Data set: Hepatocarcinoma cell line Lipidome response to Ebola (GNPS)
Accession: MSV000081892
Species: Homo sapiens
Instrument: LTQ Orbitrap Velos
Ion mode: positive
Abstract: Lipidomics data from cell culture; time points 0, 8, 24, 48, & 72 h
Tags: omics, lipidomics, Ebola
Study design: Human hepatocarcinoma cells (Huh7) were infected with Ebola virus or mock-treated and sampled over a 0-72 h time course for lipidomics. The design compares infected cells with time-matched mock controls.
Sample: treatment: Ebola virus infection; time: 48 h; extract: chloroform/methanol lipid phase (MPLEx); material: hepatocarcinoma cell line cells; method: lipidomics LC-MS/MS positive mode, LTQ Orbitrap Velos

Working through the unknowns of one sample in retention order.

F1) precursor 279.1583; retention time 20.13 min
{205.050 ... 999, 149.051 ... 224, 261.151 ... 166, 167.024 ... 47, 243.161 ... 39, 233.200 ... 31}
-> Composition C16H23O4+; not identified further. This scan alone may not settle the call. Much of the strong signal is not assigned to this ion.

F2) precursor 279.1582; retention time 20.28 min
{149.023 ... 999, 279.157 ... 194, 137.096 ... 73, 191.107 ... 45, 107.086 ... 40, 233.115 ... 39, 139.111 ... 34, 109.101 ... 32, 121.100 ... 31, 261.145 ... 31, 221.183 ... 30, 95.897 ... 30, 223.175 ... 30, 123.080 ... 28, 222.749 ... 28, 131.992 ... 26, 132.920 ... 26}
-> Ion C16H23O4+, likely [M+H]+ of C16H22O4; structure open. Class: Benzene and substituted derivatives. Confidence 0.95.
Candidates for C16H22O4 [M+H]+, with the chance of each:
  Dibutyl phthalate, CCCCOC(=O)c1ccccc1C(=O)OCCCC 30%
  Diisobutyl phthalate, CC(C)COC(=O)c1ccccc1C(=O)OCC(C)C 7%
  MEHP, CCCCC(CC)COC(=O)c1ccccc1C(=O)O 5%
  other 58%
Assigned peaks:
  m/z 107.086 C8H11+
  m/z 137.096 C9H13O+
  m/z 149.023 C8H5O3+
  m/z 191.107 C12H15O2+
  m/z 279.157 precursor

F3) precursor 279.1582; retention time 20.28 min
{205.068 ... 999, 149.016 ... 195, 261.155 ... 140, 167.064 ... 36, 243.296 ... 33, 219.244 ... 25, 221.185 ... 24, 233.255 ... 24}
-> Composition C16H23O4+; not identified further. This scan alone may not settle the call. Much of the strong signal is not assigned to this ion.

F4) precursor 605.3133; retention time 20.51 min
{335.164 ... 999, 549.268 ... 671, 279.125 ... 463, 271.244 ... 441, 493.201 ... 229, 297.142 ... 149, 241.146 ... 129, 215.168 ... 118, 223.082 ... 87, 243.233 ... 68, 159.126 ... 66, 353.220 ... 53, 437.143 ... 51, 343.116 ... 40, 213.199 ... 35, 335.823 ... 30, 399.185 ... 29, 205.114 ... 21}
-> Composition C33H51O6P2+; not identified further. This scan alone may not settle the call.

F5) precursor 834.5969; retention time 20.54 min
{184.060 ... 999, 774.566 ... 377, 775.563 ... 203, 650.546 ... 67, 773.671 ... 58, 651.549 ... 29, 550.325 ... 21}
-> Ion C48H85NO8P+, likely [M+H]+ of C48H84NO8P; structure open. This scan alone may not settle the call. Confidence 0.85.
Assigned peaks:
  m/z 184.060 C8H10NO4+
  m/z 650.546 C36H77NO6P+
  m/z 775.563 C46H80O7P+

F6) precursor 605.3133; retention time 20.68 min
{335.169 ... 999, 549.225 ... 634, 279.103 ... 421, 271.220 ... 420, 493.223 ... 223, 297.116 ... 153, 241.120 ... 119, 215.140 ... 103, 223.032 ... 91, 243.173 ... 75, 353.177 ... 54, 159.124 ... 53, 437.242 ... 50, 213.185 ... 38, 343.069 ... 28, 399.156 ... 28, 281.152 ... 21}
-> Composition C33H51O6P2+; not identified further. This scan alone may not settle the call.

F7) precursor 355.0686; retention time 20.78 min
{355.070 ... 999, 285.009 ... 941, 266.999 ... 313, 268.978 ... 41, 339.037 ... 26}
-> Likely siloxane background ion. Confidence 0.95.

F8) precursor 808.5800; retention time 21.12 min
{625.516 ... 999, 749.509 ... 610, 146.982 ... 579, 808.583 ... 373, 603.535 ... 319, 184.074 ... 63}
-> Ion formula probably C44H84NNaO8P+. Confidence 0.64.
Assigned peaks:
  m/z 146.982 C2H5NaO4P+
  m/z 603.535 C39H71O4+
  m/z 749.509 C41H75NaO8P+
  m/z 808.583 precursor

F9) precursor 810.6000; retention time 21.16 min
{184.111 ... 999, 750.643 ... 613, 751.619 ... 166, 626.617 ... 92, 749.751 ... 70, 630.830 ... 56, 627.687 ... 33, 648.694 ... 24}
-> Composition C46H85NO8P+; not identified further. This scan alone may not settle the call.

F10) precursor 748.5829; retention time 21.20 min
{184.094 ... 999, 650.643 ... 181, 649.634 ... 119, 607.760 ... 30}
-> Ion formula probably C41H83NO8P+. This scan alone may not settle the call.

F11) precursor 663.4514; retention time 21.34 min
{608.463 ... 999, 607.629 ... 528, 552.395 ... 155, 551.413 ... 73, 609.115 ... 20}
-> Composition C42H64O4P+; not identified further. This scan alone may not settle the call. Much of the strong signal is not assigned to this ion.

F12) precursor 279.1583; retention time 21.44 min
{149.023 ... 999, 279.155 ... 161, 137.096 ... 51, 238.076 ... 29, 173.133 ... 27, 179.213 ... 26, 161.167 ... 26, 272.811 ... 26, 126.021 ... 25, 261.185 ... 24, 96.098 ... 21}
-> [M+H]+ of C16H22O4; a weak lead is Dibutyl phthalate, CCCCOC(=O)c1ccccc1C(=O)OCCCC or something close to it. Class: Benzene and substituted derivatives. Confidence 0.51.
Candidates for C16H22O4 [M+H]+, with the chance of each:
  Dibutyl phthalate, CCCCOC(=O)c1ccccc1C(=O)OCCCC 51%
  Diisobutyl phthalate, CC(C)COC(=O)c1ccccc1C(=O)OCC(C)C 7%
  MEHP, CCCCC(CC)COC(=O)c1ccccc1C(=O)O 5%
  other 37%
Assigned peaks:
  m/z 137.096 C9H13O+
  m/z 149.023 C8H5O3+

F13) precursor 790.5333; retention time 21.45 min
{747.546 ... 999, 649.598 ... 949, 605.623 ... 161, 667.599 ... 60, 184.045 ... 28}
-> Ion formula probably C43H78NNaO8P+. This scan alone may not settle the call. Much of the strong signal is not assigned to this ion.

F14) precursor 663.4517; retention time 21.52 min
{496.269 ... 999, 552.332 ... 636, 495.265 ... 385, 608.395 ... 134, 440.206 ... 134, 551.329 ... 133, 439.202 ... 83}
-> Likely Tris(2,4-di-tert-butylphenyl)phosphate, CC(C)(C)c1ccc(OP(=O)(Oc2ccc(C(C)(C)C)cc2C(C)(C)C)Oc2ccc(C(C)(C)C)cc2C(C)(C)C)c(C(C)(C)C)c1 (C42H63O4P, [M+H]+).

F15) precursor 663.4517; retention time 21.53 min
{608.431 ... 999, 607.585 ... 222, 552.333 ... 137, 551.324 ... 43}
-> Composition C42H64O4P+; not identified further. This scan alone may not settle the call.

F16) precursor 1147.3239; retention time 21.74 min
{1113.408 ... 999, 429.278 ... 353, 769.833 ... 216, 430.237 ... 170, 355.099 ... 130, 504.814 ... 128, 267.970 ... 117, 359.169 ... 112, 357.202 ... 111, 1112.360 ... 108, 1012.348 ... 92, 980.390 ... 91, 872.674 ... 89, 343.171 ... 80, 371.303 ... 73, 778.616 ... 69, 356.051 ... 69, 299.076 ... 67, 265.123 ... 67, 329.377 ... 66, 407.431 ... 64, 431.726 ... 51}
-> Ion formula probably C54H60NaO26+. Much of the strong signal is not assigned to this ion.

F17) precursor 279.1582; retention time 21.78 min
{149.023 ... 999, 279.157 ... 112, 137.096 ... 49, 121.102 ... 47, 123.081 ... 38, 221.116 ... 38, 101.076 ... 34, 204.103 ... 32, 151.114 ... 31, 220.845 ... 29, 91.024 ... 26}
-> [M+H]+ of C16H22O4; a weak lead is Dibutyl phthalate, CCCCOC(=O)c1ccccc1C(=O)OCCCC or something close to it. Confidence 0.53.
Candidates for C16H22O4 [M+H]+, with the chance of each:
  Dibutyl phthalate, CCCCOC(=O)c1ccccc1C(=O)OCCCC 32%
  Diisobutyl phthalate, CC(C)COC(=O)c1ccccc1C(=O)OCC(C)C 6%
  Octyl hydrogen phthalate, CCCCCCCCOC(=O)c1ccccc1C(=O)O 6%
  other 56%
Assigned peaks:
  m/z 121.102 C9H13+
  m/z 137.096 C9H13O+
  m/z 149.023 C8H5O3+
  m/z 279.157 precursor

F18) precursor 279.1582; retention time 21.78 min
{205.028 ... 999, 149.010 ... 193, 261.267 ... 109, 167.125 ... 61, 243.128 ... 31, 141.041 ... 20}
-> Composition C16H23O4+; not identified further. This scan alone may not settle the call. Much of the strong signal is not assigned to this ion.

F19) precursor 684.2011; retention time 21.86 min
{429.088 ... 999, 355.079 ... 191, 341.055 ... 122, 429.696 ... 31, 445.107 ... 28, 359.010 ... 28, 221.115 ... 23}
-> Likely siloxane background ion. This scan alone may not settle the call. Confidence 0.93.

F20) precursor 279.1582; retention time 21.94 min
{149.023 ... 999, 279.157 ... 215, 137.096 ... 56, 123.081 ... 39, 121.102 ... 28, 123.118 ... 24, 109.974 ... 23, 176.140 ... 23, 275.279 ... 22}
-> [M+H]+ of C16H22O4; a weak lead is Dibutyl phthalate, CCCCOC(=O)c1ccccc1C(=O)OCCCC or something close to it. Class: Benzene and substituted derivatives. Confidence 0.51.
Candidates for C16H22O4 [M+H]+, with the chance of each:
  Dibutyl phthalate, CCCCOC(=O)c1ccccc1C(=O)OCCCC 51%
  Diisobutyl phthalate, CC(C)COC(=O)c1ccccc1C(=O)OCC(C)C 7%
  MEHP, CCCCC(CC)COC(=O)c1ccccc1C(=O)O 5%
  other 37%
Assigned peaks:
  m/z 137.096 C9H13O+
  m/z 149.023 C8H5O3+
  m/z 279.157 precursor

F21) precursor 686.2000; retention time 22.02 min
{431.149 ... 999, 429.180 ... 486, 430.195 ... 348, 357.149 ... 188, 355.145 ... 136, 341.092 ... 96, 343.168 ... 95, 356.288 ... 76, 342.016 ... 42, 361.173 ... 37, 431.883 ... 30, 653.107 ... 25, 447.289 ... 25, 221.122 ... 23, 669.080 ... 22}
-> Likely siloxane background ion. This scan alone may not settle the call. Confidence 0.93.

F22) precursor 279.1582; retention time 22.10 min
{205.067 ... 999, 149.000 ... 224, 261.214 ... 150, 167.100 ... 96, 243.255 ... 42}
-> Composition C16H23O4+; not identified further. This scan alone may not settle the call. Much of the strong signal is not assigned to this ion.
